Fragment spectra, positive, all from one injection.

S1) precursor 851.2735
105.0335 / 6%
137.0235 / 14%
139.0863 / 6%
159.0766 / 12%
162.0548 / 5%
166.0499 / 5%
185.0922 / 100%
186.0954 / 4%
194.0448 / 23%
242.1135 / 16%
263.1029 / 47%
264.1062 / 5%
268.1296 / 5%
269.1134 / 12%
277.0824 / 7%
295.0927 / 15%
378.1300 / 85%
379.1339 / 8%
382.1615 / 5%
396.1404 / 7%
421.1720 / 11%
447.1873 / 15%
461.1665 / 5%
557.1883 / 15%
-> Likely formula C39H42N6O16 ([M+H]+, ion C39H43N6O16+). (p = 0.79). RT 260 s.
Chance of each structure for C39H42N6O16 [M+H]+: Bacillibactin F, CC1OC(=O)C(NC(=O)CNC(=O)c2cccc(O)c2O)C(C)OC(=O)C(NC(=O)CNC(=O)c2cccc(O)c2O)C(C)OC(=O)C1NC(=O)CNC(=O)c1ccccc1 (0.11); something else (0.89)
Assigned peaks: 396.1404: C17H22N3O8+; 382.1615: C17H24N3O7+; 378.1300: C17H20N3O7+; 295.0927: C13H15N2O6+; 269.1134: C12H17N2O5+; 268.1296: C12H18N3O4+; 263.1029: C13H15N2O4+; 242.1135: C10H16N3O4+; 194.0448: C9H8NO4+; 185.0922: C8H13N2O3+; 166.0499: C8H8NO3+; 162.0548: C9H8NO2+; 159.0766: C6H11N2O3+; 139.0863: C7H11N2O+; 137.0235: C7H5O3+; 105.0335: C7H5O+

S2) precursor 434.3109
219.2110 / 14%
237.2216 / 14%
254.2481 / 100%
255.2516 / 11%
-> Best ion formula, uncertain: C22H44NO7+. (p = 0.59). RT 315 s.
Assigned peaks: 254.2481: C16H32NO+; 237.2216: C16H29O+; 219.2110: C16H27+

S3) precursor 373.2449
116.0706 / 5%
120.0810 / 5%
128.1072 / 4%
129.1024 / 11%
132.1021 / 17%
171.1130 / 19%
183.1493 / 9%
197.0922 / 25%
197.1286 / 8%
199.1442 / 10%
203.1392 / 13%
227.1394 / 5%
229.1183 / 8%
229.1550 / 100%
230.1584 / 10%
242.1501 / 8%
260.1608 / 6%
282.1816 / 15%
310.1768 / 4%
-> Likely formula C17H32N4O5 ([M+H]+, ion C17H33N4O5+). (p = 0.78). RT 138 s.
Assigned peaks: 310.1768: C15H24N3O4+; 282.1816: C14H24N3O3+; 260.1608: C11H22N3O4+; 242.1501: C11H20N3O3+; 229.1550: C11H21N2O3+; 229.1183: C10H17N2O4+; 227.1394: C11H19N2O3+; 203.1392: C9H19N2O3+; 199.1442: C10H19N2O2+; 197.1286: C10H17N2O2+; 197.0922: C9H13N2O3+; 183.1493: C10H19N2O+; 171.1130: C8H15N2O2+; 132.1021: C6H14NO2+; 128.1072: C7H14NO+; 116.0706: C5H10NO2+

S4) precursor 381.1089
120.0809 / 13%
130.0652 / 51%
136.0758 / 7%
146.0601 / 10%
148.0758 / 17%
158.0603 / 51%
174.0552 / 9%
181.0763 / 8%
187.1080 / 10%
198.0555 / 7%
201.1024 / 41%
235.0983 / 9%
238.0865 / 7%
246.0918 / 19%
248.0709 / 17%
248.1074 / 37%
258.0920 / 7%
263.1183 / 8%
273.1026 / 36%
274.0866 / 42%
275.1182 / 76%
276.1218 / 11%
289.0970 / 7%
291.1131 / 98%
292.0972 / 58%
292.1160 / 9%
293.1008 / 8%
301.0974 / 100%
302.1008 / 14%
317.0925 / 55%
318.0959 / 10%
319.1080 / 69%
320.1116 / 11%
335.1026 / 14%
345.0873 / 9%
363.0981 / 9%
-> Likely formula C20H16N2O6 ([M+H]+, ion C20H17N2O6+). (p = 0.77). RT 143 s.
Chance of each structure for C20H16N2O6 [M+H]+: O=C(O)C1CC2(O)c3ccccc3N3C(=Cc4ccc(O)c(O)c4)C(=O)N1C32 (0.18); COc1cc(C=Cc2ccc3cccc([N+](=O)[O-])c3n2)ccc1OCC(=O)O (0.06); Cc1ccc(Oc2ccccc2-c2c(C(=O)O)c(N)[nH]c(=O)c2C(=O)O)cc1 (0.05); Cc1cccc(Oc2ccc(-c3c(C(=O)O)c(N)[nH]c(=O)c3C(=O)O)cc2)c1 (0.05); Cc1ccc(Oc2ccc(-c3c(C(=O)O)c(N)[nH]c(=O)c3C(=O)O)cc2)cc1 (0.04); something else (0.62)
Assigned peaks: 363.0981: C20H15N2O5+; 345.0873: C20H13N2O4+; 335.1026: C19H15N2O4+; 319.1080: C19H15N2O3+; 317.0925: C19H13N2O3+; 301.0974: C19H13N2O2+; 292.0972: C18H14NO3+; 291.1131: C18H15N2O2+; 289.0970: C18H13N2O2+; 275.1182: C18H15N2O+; 274.0866: C18H12NO2+; 273.1026: C18H13N2O+; 263.1183: C17H15N2O+; 258.0920: C18H12NO+; 248.1074: C17H14NO+; 248.0709: C16H10NO2+; 246.0918: C17H12NO+; 238.0865: C15H12NO2+; 201.1024: C12H13N2O+; 198.0555: C12H8NO2+; 181.0763: C12H9N2+; 174.0552: C10H8NO2+; 158.0603: C10H8NO+; 148.0758: C9H10NO+; 146.0601: C9H8NO+; 136.0758: C8H10NO+; 130.0652: C9H8N+

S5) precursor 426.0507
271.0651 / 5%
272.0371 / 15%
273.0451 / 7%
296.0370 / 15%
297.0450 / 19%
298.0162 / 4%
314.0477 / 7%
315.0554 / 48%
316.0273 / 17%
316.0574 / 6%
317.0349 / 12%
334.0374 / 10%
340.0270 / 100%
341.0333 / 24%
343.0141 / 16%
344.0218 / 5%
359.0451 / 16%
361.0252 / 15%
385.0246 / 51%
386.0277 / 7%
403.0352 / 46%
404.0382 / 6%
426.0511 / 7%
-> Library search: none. Ranked ion formulas (unconfirmed): C19H18Cl2NO6+ (86% of fragment height). RT 244 s.

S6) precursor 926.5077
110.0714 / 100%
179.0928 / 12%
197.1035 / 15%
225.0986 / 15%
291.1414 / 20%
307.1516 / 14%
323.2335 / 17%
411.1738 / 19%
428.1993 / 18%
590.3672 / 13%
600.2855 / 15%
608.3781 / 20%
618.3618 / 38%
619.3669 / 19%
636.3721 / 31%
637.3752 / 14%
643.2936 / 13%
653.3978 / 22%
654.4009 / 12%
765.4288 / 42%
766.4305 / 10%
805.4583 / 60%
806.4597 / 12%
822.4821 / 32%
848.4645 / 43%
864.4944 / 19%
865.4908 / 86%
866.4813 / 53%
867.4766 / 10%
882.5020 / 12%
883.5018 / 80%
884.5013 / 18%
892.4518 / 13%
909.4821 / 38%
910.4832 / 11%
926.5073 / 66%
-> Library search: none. No formula scored well. Mass differences fit NH3 to 909.4821, HNCO to 883.5018. Fragments with one fitting formula: 110.0714 C5H8N3+. Often a marker: 110.0714 (histidine immonium); isomers are possible. RT 309 s.

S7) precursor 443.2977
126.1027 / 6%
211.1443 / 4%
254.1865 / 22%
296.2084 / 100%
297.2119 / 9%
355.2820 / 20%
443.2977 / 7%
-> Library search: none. Ranked ion formulas (unconfirmed): C20H39N6O5+ (84% of fragment height). Fragments with one fitting formula: 126.1027 C6H12N3+. RT 125 s.

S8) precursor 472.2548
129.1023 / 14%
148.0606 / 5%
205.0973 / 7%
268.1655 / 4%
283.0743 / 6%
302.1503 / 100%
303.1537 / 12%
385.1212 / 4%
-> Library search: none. No formula scored well. Fragments with one fitting formula: 148.0606 C5H10NO4+. RT 145 s.

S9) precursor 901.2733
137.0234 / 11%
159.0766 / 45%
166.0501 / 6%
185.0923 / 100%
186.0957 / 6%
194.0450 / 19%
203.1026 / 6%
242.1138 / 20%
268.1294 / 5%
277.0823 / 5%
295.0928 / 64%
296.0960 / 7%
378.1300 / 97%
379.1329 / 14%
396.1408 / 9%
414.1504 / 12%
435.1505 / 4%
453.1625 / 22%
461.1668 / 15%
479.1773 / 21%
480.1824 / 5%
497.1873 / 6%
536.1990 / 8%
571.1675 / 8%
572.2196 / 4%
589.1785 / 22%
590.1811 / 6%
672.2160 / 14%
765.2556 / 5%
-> Likely formula C39H44N6O19 ([M+H]+, ion C39H45N6O19+). Class: Peptidomimetics. (p = 0.73). RT 229 s.
Chance of each structure for C39H44N6O19 [M+H]+: Bacillibactin B, CC(O)C(NC(=O)CNC(=O)c1cccc(O)c1O)C(=O)OC(C)C(NC(=O)CNC(=O)c1cccc(O)c1O)C(=O)OC(C)C(NC(=O)CNC(=O)c1cccc(O)c1O)C(=O)O (0.38); something else (0.62)
Assigned peaks: 396.1408: C17H22N3O8+; 378.1300: C17H20N3O7+; 295.0928: C13H15N2O6+; 277.0823: C13H13N2O5+; 268.1294: C12H18N3O4+; 242.1138: C10H16N3O4+; 203.1026: C8H15N2O4+; 194.0450: C9H8NO4+; 185.0923: C8H13N2O3+; 166.0501: C8H8NO3+; 159.0766: C6H11N2O3+; 137.0234: C7H5O3+

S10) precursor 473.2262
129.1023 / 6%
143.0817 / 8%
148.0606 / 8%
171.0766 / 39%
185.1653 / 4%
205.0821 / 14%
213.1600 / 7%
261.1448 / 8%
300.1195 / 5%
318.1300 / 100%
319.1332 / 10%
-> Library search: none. No formula scored well. Fragments with one fitting formula: 171.0766 C7H11N2O3+, 148.0606 C5H10NO4+, 143.0817 C6H11N2O2+. RT 134 s.

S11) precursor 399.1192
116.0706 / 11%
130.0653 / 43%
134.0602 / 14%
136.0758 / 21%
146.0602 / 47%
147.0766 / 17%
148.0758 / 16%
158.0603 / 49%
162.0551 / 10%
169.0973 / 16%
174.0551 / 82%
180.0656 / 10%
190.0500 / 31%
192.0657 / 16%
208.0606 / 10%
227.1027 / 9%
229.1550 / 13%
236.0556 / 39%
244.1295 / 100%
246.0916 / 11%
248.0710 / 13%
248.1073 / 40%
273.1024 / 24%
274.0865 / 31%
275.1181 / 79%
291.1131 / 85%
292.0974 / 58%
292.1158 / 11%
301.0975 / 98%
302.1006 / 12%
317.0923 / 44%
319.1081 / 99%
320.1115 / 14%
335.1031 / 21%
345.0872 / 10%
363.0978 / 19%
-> Best ion formula, uncertain: C20H19N2O7+. Another ion of the same compound would help confirm this. (p = 0.76). RT 144 s.
Assigned peaks: 363.0978: C20H15N2O5+; 345.0872: C20H13N2O4+; 335.1031: C19H15N2O4+; 319.1081: C19H15N2O3+; 317.0923: C19H13N2O3+; 301.0975: C19H13N2O2+; 292.0974: C18H14NO3+; 291.1131: C18H15N2O2+; 275.1181: C18H15N2O+; 274.0865: C18H12NO2+; 273.1024: C18H13N2O+; 248.1073: C17H14NO+; 248.0710: C16H10NO2+; 246.0916: C17H12NO+; 236.0556: C11H10NO5+; 208.0606: C10H10NO4+; 192.0657: C10H10NO3+; 190.0500: C10H8NO3+; 180.0656: C9H10NO3+; 174.0551: C10H8NO2+; 169.0973: C8H13N2O2+; 162.0551: C9H8NO2+; 158.0603: C10H8NO+; 148.0758: C9H10NO+; 147.0766: C5H11N2O3+; 146.0602: C9H8NO+; 136.0758: C8H10NO+; 134.0602: C8H8NO+; 130.0653: C9H8N+; 116.0706: C5H10NO2+

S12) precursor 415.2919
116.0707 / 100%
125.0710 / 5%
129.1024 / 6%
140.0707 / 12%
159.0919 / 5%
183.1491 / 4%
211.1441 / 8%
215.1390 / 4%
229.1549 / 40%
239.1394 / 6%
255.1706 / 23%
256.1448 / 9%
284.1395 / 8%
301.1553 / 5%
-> Likely formula C20H38N4O5 ([M+H]+, ion C20H39N4O5+). This scan alone may not settle the call. (p = 0.79). RT 196 s.
Assigned peaks: 255.1706: C13H23N2O3+; 239.1394: C12H19N2O3+; 229.1549: C11H21N2O3+; 215.1390: C10H19N2O3+; 211.1441: C11H19N2O2+; 183.1491: C10H19N2O+; 159.0919: C10H11N2+; 140.0707: C7H10NO2+; 125.0710: C6H9N2O+; 116.0707: C5H10NO2+

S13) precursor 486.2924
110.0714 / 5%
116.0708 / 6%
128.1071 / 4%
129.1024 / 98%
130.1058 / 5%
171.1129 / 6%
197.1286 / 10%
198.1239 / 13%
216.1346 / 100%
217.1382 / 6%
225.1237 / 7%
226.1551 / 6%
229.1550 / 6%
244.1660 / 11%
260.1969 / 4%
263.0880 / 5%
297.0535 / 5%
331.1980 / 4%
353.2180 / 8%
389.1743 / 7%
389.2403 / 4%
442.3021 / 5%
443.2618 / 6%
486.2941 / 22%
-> Best ion formula, uncertain: C22H40N5O7+. (p = 0.81). RT 113 s.
Assigned peaks: 486.2941: precursor; 442.3021: C21H40N5O5+; 389.2403: C17H33N4O6+; 353.2180: C17H29N4O4+; 331.1980: C14H27N4O5+; 263.0880: C9H15N2O7+; 260.1969: C12H26N3O3+; 244.1660: C11H22N3O3+; 229.1550: C11H21N2O3+; 226.1551: C11H20N3O2+; 225.1237: C11H17N2O3+; 216.1346: C9H18N3O3+; 198.1239: C9H16N3O2+; 197.1286: C10H17N2O2+; 171.1129: C8H15N2O2+; 128.1071: C7H14NO+; 116.0708: C5H10NO2+; 110.0714: C5H8N3+

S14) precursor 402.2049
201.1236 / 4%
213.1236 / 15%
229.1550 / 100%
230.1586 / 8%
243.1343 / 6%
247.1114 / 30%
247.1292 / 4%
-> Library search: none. Ranked ion formulas (unconfirmed): C18H32N3O5S+ (88% of fragment height). RT 212 s.

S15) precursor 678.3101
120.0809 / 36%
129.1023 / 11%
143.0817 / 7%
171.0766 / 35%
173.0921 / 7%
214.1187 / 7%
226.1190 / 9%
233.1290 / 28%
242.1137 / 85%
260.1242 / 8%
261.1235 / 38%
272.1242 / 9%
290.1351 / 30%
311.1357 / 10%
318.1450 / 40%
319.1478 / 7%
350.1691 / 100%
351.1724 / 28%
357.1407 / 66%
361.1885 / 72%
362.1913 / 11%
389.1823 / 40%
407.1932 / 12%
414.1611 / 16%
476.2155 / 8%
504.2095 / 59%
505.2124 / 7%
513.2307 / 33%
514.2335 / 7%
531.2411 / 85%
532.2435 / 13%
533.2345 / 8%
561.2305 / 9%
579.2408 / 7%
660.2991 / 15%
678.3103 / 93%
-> Best ion formula, uncertain: C30H44N7O11+. Another ion of the same compound would help confirm this. (p = 0.64). RT 140 s.
Assigned peaks: 678.3103: precursor; 660.2991: C30H42N7O10+; 579.2408: C25H35N6O10+; 561.2305: C25H33N6O9+; 533.2345: C24H33N6O8+; 531.2411: C21H35N6O10+; 513.2307: C21H33N6O9+; 504.2095: C23H30N5O8+; 476.2155: C22H30N5O7+; 414.1611: C16H24N5O8+; 318.1450: C16H20N3O4+; 311.1357: C13H19N4O5+; 290.1351: C11H20N3O6+; 272.1242: C11H18N3O5+; 261.1235: C14H17N2O3+; 260.1242: C10H18N3O5+; 242.1137: C10H16N3O4+; 233.1290: C13H17N2O2+; 226.1190: C10H16N3O3+; 214.1187: C9H16N3O3+; 173.0921: C7H13N2O3+; 171.0766: C7H11N2O3+; 143.0817: C6H11N2O2+

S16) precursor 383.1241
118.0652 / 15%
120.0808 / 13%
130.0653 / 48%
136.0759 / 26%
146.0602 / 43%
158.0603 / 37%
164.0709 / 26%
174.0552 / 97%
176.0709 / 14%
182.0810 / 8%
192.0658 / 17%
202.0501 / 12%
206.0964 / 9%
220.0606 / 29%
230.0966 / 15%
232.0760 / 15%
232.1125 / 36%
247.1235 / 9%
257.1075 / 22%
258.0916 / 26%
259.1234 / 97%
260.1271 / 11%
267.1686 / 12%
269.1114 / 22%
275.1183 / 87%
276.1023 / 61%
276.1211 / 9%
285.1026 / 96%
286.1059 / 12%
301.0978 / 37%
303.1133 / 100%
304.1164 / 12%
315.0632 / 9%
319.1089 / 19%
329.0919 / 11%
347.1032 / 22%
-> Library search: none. Ranked ion formulas (unconfirmed): C20H19N2O6+ (96% of fragment height). If right, neutral C20H18N2O6, [M+H]+. Assuming C20H19N2O6+: fragments: 347.1032 C20H15N2O4+, 329.0919 C20H13N2O3+, 319.1089 C19H15N2O3+, 303.1133 C19H15N2O2+, 301.0978 C19H13N2O2+, 285.1026 C19H13N2O+, 276.1023 C18H14NO2+, 275.1183 C18H15N2O+, 259.1234 C18H15N2+, 258.0916 C18H12NO+, 257.1075 C18H13N2+, 247.1235 C17H15N2+, 232.1125 C17H14N+, 232.0760 C16H10NO+, 230.0966 C17H12N+, 220.0606 C11H10NO4+, 206.0964 C15H12N+, 202.0501 C11H8NO3+, 192.0658 C10H10NO3+, 182.0810 C9H12NO3+, 176.0709 C10H10NO2+, 174.0552 C10H8NO2+, 164.0709 C9H10NO2+, 158.0603 C10H8NO+, 146.0602 C9H8NO+, 136.0759 C8H10NO+, 130.0653 C9H8N+, 118.0652 C8H8N+. Mass differences fit 2 H2O to 347.1032, 3 H2O to 329.0919, CH2O2 + H2O to 319.1089. RT 168 s.

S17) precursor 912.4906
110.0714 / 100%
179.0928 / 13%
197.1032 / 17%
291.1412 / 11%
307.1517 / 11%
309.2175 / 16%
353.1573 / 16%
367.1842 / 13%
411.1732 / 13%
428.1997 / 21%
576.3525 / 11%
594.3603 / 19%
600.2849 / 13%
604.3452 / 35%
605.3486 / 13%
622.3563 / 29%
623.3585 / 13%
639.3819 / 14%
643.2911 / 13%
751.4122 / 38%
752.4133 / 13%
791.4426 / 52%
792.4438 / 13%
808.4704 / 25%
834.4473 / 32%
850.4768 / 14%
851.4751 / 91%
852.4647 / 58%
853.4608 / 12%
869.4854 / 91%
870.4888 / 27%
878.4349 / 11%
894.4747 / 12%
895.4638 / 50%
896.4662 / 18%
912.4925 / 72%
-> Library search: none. No formula scored well. Mass differences fit NH3 to 895.4638, HNCO to 869.4854. Fragments with one fitting formula: 110.0714 C5H8N3+. Often a marker: 110.0714 (histidine immonium); isomers are possible. RT 281 s.

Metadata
Organism: Variovorax sp. GV035
Acquired on: Q Exactive
Sample: extract: methanol-water (1:1); strain: Variovorax sp. GV035; material: culture supernatant; method: C18 reverse phase, positive mode, Q Exactive; medium: R2A
Dataset: Populus trees 153 microbial isolates
